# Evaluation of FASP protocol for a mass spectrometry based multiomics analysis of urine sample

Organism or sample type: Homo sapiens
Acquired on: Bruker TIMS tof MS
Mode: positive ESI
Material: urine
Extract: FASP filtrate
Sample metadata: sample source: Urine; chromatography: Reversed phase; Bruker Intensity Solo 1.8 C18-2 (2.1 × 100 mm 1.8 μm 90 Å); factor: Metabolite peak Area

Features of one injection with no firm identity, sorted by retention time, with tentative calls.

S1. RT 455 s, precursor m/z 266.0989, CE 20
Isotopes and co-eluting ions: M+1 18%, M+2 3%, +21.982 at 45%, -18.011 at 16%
strong (>30%): 41.0382 [C3H5+] 56.0488 [C3H6N+] 84.0430 [C4H6NO+] 91.0521 [C7H7+] 102.0520 130.0481 [C5H8NO3+] 148.0581 [C5H10NO4+]
medium (5-30%): 65.0373 [C5H5+] 85.0461 92.0556
Assignment: [M+H]+ of C13H15NO5; a weak lead is N-Phenylacetylglutamic acid, O=C(O)CCC(NC(=O)Cc1ccccc1)C(=O)O or something close to it. Likely class: Carboxylic acids and derivatives.
Candidates for C13H15NO5 [M+H]+, with the chance of each: 37% N-Phenylacetylglutamic acid, O=C(O)CCC(NC(=O)Cc1ccccc1)C(=O)O; 63% none of these

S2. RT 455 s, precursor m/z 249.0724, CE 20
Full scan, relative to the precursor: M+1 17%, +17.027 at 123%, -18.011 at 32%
strong (>30%): 115.0518 [C9H7+] 145.0630 [C10H9O+] 173.0571 [C11H9O2+ loss of C2H4O3] 185.0576 [C12H9O2+ loss of CH2O2 + H2O]
medium (5-30%): 53.0375 [C4H5+] 55.0172 [C3H3O+] 117.0679 [C9H9+] 121.0637 [C8H9O+] 128.0591 129.0681 [C10H9+]
Assignment: Likely formula C13H12O5 ([M+H]+, ion C13H13O5+).
Candidates for C13H12O5 [M+H]+, with the chance of each: 24% O=C1OCC2C1Cc1cc3c(cc1C2O)OCO3; 9% O=C1OCC2C1COC2c1ccc2c(c1)OCO2; 4% O=C1OCC2Cc3c(cc4c(c3O)OCO4)CC12; 63% none of these

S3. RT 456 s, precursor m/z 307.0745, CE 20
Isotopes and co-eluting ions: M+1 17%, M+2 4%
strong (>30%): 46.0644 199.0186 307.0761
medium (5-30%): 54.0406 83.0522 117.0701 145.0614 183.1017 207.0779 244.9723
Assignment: Low-mass fragments fit 46.0644 C2H8N+.

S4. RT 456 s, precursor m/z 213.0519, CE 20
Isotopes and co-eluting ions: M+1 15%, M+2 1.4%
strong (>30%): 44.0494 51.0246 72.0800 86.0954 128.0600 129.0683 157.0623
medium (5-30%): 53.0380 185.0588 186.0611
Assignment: Mass differences fit CO to 185.0588. Low-mass fragments fit 72.0800 C4H10N+, 51.0246 C4H3+, 44.0494 C2H6N+.

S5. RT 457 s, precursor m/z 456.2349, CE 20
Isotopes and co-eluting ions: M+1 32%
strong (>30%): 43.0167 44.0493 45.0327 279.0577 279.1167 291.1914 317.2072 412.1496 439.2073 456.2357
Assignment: Mass differences fit NH3 to 439.2073. Low-mass fragments fit 45.0327 C2H5O+, 44.0493 C2H6N+, 43.0167 C2H3O+.

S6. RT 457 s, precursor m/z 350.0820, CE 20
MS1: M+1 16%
strong (>30%): 128.0475 [C9H6N+] 174.0524 [C10H8NO2+]
medium (5-30%): 81.0325 [C5H5O+] 85.0271 [C4H5O2+] 129.0519 144.1020 146.0591 [C9H8NO+] 156.0404 240.0627 [C14H10NO3+] 314.0636 [C16H12NO6+ loss of 2 H2O]
Assignment: Likely formula C16H15NO8 ([M+H]+, ion C16H16NO8+). A better scan would help confirm this.

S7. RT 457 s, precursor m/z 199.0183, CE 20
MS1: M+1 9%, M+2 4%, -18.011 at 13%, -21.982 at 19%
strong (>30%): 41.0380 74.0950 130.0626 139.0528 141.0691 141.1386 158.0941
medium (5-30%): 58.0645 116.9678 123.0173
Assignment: Low-mass fragments fit 41.0380 C3H5+.

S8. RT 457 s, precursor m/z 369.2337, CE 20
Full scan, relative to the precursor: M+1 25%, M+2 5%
strong (>30%): 100.0738 [C5H10NO+] 169.1317 [C9H17N2O+] 177.0512 [C5H9N2O5+] 369.2345 [C19H33N2O5+ (precursor)]
medium (5-30%): 43.0169 [C2H3O+] 110.9727 130.0611 139.0368 [C7H7O3+] 193.0471 [C10H9O4+] 270.1642
Assignment: Ion formula probably C19H33N2O5+. A better scan would help confirm this.

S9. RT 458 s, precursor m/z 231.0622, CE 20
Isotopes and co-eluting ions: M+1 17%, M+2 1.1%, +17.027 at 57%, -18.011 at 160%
strong (>30%): 44.0492 51.0221 [C4H3+] 115.0525 [C9H7+] 127.0525 [C10H7+] 128.0605 129.0689 [C10H9+] 157.0633 [C11H9O+ loss of C2H2O3] 185.0562
medium (5-30%): 43.0175 [C2H3O+] 153.0542
Assignment: Composition C13H11O4+; not identified further. A better scan would help confirm this.
Candidates for C13H10O4 [M+H]+, with the chance of each: 11% CC1(O)COC2=CC(=O)C(=O)c3cccc1c32; 11% Nocardione A, CC1CC2=C(O1)c1cccc(O)c1C(=O)C2=O; 5% Coniochaeton A, Cc1cc(O)c2c(=O)c3c(oc2c1)CCC3=O; 73% none of these

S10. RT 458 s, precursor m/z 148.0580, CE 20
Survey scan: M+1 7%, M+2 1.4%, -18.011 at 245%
strong (>30%): 42.0417 53.0379 [C4H5+ loss of CH5NO4] 55.0167 [C3H3O+ loss of C2H7NO3] 84.0436 [C4H6NO+ loss of CH2O2 + H2O]
medium (5-30%): 60.0891 91.9025 103.0529 112.1534 117.0663
Assignment: Ion formula probably C5H10NO4+.
Candidates for C5H9NO4 [M+H]+, with the chance of each: 30% glutamic acid, NC(CCC(=O)O)C(=O)O; 70% none of these

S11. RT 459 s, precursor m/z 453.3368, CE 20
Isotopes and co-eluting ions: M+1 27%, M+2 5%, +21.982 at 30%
strong (>30%): 453.3378 [C24H45N4O4+ (precursor)]
medium (5-30%): 55.0531 [C4H7+] 82.0651 [C5H8N+] 100.1115 [C6H14N+] 111.0435 [C6H7O2+] 139.0817 182.1516 210.1455 435.3244 436.3271
Assignment: Ion formula probably C24H45N4O4+. The call may need more than this one scan.
Candidates for C24H44N4O4 [M+H]+, with the chance of each: 11% O=C1CCCCCNC(=O)CCCCCNC(=O)CCCCCNC(=O)CCCCCN1; 7% O=C1CCCCC(=O)NCCCCCCNC(=O)CCCCC(=O)NCCCCCCN1; 4% O=C1CCCCCNC(=O)CCCCCNC(=O)CCCCC(=O)NCCCCCCN1 (in silico); 78% none of these

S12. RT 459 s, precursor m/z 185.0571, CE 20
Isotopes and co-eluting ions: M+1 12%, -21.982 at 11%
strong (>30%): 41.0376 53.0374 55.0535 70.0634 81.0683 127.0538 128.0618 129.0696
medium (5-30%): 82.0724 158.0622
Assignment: Low-mass fragments fit 70.0634 C4H8N+, 55.0535 C4H7+, 41.0376 C3H5+. Commonly read as 70.0634 (proline immonium), though other structures fit.

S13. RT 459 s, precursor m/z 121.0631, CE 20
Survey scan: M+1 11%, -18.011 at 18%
strong (>30%): 50.0136 53.0012 [C3HO+ loss of C5H8] 53.0384 [C4H5+ loss of C4H4O] 91.0525 [C7H7+ loss of CH2O] 93.0668
medium (5-30%): 43.0485 72.1060 109.1378
Assignment: Ion formula probably C8H9O+.

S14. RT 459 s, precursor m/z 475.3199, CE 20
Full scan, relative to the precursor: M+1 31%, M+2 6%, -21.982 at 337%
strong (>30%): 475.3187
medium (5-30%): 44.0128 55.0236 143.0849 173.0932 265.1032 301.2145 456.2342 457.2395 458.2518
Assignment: Not annotated.

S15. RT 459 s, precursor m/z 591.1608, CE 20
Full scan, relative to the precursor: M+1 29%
strong (>30%): 307.0747
medium (5-30%): 199.0190 308.0780
weak (<5%): 113.0592 176.0693 181.0080 [C6H6NaO5+] 216.0691 234.0857 308.0531 352.2565
Assignment: Ion formula probably C26H32NaO14+.

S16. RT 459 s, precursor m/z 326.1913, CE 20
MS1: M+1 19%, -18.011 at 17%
strong (>30%): 41.0384 [C3H5+] 55.0542 [C4H7+] 57.0330 [C3H5O+] 59.0483 [C3H7O+] 60.0801 [C3H10N+] 67.0536 [C5H7+] 85.0284 [C4H5O2+] 95.0839 [C7H11+] 175.0715 326.1919 [C17H28NO5+ (precursor)]
Assignment: Ion formula probably C17H28NO5+. The call may need more than this one scan.

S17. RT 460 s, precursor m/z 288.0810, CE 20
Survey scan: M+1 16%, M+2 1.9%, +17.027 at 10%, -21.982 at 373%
strong (>30%): 41.0368 [C3H5+] 44.0204 51.0220 55.0161 59.0505 [C3H7O+] 68.0567 127.0543 [C10H7+] 129.0669 160.0127 171.0399 [C9H8NaO2+]
Assignment: Ion formula probably C13H15NNaO5+. Another ion of the same compound would help confirm this.

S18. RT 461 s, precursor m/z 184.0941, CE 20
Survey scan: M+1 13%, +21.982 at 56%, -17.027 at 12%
strong (>30%): 41.0383 [C3H5+] 53.0377 [C4H5+] 77.0357 81.0693 [C6H9+] 128.0603 138.0535 [C7H8NO2+ loss of C2H6O] 140.0466
medium (5-30%): 44.9784 67.0539 [C5H7+] 79.0550 [C6H7+]
Assignment: Composition C9H14NO3+; not identified further. A better scan would help confirm this.

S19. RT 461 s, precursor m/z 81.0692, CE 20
strong (>30%): 53.0379 [C4H5+ loss of C2H4]
medium (5-30%): 41.6695 42.0335 81.0689 [C6H9+ (precursor)]
weak (<5%): 61.3062
Assignment: Ion formula probably C6H9+. A better scan would help confirm this.

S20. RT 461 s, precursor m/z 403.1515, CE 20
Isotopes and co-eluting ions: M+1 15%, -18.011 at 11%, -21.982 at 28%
strong (>30%): 227.1227 [C10H20NaO4+]
medium (5-30%): 43.0280 46.0640 60.0805 71.0474 [C4H7O+] 109.0995 138.1259 228.1261 270.0897 403.1542 [C16H28NaO10+ (precursor)]
Assignment: Ion formula probably C16H28NaO10+. A better scan would help confirm this.

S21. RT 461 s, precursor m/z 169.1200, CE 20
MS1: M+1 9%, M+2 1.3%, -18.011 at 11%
strong (>30%): 41.0380 [C3H5+] 53.0010 [C3HO+] 57.0332 [C3H5O+] 59.9296 71.0489 [C4H7O+ loss of C6H10O] 116.0546
medium (5-30%): 86.0174 96.1351 145.8754 146.9309
Assignment: Ion formula probably C10H17O2+. A better scan would help confirm this.

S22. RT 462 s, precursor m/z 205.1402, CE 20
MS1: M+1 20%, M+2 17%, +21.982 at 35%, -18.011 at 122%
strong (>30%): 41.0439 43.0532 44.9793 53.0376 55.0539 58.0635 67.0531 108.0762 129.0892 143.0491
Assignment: Low-mass fragments fit 58.0635 C3H8N+, 43.0532 C3H7+.

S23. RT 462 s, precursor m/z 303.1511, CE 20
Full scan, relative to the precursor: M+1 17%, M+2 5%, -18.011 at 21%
strong (>30%): 43.0172 [C2H3O+] 44.0490 [C2H6N+] 60.0437 [C2H6NO+] 70.0270 [C3H4NO+] 102.0533 [C4H8NO2+] 144.0636 [C6H10NO3+] 172.0595 [C7H10NO4+]
medium (5-30%): 60.0805 [C3H10N+] 67.0539 [C5H7+] 131.0847 [C10H11+]
Assignment: Ion formula probably C13H23N2O6+. A better scan would help confirm this.
Candidates for C13H22N2O6 [M+H]+, with the chance of each: 6% CC(=O)NC(CCC(=O)NC(CC(C)C)C(=O)O)C(=O)O (in silico); 4% CC(=O)NC(CCC(=O)O)C(=O)NC(CC(C)C)C(=O)O (in silico); 90% none of these

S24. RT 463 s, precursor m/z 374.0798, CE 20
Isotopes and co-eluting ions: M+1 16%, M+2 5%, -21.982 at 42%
strong (>30%): 198.0483
medium (5-30%): 43.0177 [C2H3O+] 53.0399 [C4H5+] 55.0166 61.0391 83.0825 109.1006 [C8H13+] 155.0590 159.0276 [C6H7O5+] 179.1394
Assignment: Ion formula probably C16H17NNaO8+. Another ion of the same compound would help confirm this.

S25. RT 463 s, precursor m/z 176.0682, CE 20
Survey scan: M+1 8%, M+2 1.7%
strong (>30%): 53.0391 [C4H5+] 77.0357 128.0607 130.0627 [C9H8N+ loss of CH2O2]
medium (5-30%): 55.0520 56.0498 [C3H6N+] 103.0518 104.0458 129.0710 146.1090
Assignment: Ion formula probably C10H10NO2+. A better scan would help confirm this.

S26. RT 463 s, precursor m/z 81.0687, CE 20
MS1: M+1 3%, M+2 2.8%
strong (>30%): 41.0378 [C3H5+ loss of C3H4] 53.0378 [C4H5+ loss of C2H4] 81.0704 [C6H9+ (precursor)]
medium (5-30%): 66.0537
weak (<5%): 50.9527
Assignment: Composition C6H9+; not identified further. A better scan would help confirm this.

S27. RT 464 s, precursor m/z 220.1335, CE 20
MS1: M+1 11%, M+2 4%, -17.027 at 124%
strong (>30%): 55.0535 [C4H7+] 61.0095 [C2H5S+]
medium (5-30%): 41.0387 [C3H5+] 43.0181 [C2H3O+] 53.0370 [C4H5+] 55.0174 [C3H3O+] 69.0692 [C5H9+] 81.0683 [C6H9+] 83.0836 [C6H11+] 125.0951 [C8H13O+ loss of C2H9NOS]
Assignment: Ion formula probably C10H22NO2S+.

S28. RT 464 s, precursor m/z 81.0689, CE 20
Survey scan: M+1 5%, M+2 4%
strong (>30%): 41.0379 [C3H5+ loss of C3H4] 51.0233 [C4H3+ loss of C2H6] 66.0473
medium (5-30%): 41.5115 44.1590 47.6360 70.7564
Assignment: Ion formula probably C6H9+. A better scan would help confirm this.

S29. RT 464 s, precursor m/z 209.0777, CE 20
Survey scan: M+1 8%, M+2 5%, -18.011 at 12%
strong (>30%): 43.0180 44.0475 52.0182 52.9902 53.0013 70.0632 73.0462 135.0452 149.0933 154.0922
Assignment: Low-mass fragments fit 70.0632 C4H8N+, 52.0182 C3H2N+, 44.0475 C2H6N+, 43.0180 C2H3O+. Commonly read as 70.0632 (proline immonium), though other structures fit.

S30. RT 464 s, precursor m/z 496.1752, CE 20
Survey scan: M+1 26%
strong (>30%): 203.0678 [C12H11O3+]
medium (5-30%): 115.0512 123.0433 [C7H7O2+] 143.0471 [C10H7O+] 204.0707 221.0886 257.1874 [C18H25O+] 319.1537 [C18H23O5+] 320.1441 379.0990 [C18H19O9+]
Assignment: Ion formula probably C23H30NO11+. A better scan would help confirm this.

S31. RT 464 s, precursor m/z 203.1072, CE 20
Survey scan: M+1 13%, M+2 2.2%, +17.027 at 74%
strong (>30%): 55.0535 [C4H7+]
medium (5-30%): 43.0177 [C2H3O+] 45.0343 [C2H5O+] 55.0169 [C3H3O+] 58.0647 61.0099 [C2H5S+] 65.0375 [C5H5+] 69.0691 [C5H9+] 97.0995 [C7H13+] 145.0290
Assignment: Ion formula probably C10H19O2S+. The call may need more than this one scan.

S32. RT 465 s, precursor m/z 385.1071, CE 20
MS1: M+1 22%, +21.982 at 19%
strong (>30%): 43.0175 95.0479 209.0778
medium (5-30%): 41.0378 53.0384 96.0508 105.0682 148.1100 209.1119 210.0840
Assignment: Mass differences fit C6H8O6 to 209.0778. Low-mass fragments fit 43.0175 C2H3O+, 41.0378 C3H5+.

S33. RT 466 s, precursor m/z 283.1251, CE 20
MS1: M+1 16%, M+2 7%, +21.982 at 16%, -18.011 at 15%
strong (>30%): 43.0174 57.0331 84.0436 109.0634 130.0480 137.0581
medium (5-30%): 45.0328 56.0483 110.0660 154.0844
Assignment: Mass differences fit C5H7NO3 to 154.0844. Tentative formulas, best first: C13H19N2O5+ 0.53. The first would be C13H18N2O5 as [M+H]+. Under C13H19N2O5+: fragment formulas: 154.0844 C8H12NO2+, 137.0581 C8H9O2+, 130.0480 C5H8NO3+, 109.0634 C7H9O+, 84.0436 C4H6NO+, 57.0331 C3H5O+, 56.0483 C3H6N+, 45.0328 C2H5O+, 43.0174 C2H3O+.

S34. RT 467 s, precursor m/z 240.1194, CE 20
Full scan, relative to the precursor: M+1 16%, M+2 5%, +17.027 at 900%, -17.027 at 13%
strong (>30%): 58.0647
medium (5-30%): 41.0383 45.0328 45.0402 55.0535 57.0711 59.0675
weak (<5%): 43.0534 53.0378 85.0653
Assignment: Low-mass fragments fit 58.0647 C3H8N+, 57.0711 C4H9+, 55.0535 C4H7+, 45.0328 C2H5O+, 41.0383 C3H5+. Tentative formulas, best first: C12H18NO4+ 0.17.
